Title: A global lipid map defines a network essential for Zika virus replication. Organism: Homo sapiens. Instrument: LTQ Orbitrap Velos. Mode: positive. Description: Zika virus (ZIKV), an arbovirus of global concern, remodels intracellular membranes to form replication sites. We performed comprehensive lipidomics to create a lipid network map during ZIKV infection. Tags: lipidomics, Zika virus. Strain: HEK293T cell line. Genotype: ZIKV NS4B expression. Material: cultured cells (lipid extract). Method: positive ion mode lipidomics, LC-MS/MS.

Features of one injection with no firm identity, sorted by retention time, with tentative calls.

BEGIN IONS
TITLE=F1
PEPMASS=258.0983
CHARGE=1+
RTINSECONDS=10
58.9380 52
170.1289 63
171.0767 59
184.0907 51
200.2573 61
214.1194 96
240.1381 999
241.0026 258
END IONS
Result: Fragments with one fitting formula: 170.1289 C8H16N3O+. No confident formula. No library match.

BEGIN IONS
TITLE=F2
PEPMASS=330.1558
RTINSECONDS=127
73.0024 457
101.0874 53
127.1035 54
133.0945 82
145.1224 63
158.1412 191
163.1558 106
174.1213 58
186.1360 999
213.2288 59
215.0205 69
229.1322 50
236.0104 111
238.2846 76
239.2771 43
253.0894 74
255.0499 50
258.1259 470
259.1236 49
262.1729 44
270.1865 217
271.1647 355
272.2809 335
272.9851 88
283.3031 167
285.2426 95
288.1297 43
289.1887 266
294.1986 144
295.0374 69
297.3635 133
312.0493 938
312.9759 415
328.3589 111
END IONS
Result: Fragments with one fitting formula: 163.1558 C6H19N4O+, 145.1224 C8H17O2+. No confident formula. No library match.

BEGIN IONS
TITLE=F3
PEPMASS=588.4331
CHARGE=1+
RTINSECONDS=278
117.0912 122 C6H13O2+
133.0863 999 C6H13O3+
157.1590 61 C10H21O+
177.1126 310 C8H17O4+
201.1859 130 C12H25O2+
245.2125 40 C14H29O3+
END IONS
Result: Tentatively CCCCCCCCOCCOCCOCCOCCOCCOCCOCCOCCOCCOCCO (C28H58O11, [M+NH4]+). Likely class: Organooxygen compounds.
Ranked candidates for C28H58O11 [M+NH4]+: 0.60 CCCCCCCCOCCOCCOCCOCCOCCOCCOCCOCCOCCOCCO; 0.05 CCCCC(CC)COCCOCCOCCOCCOCCOCCOCCOCCOCCOCCO; 0.35 other
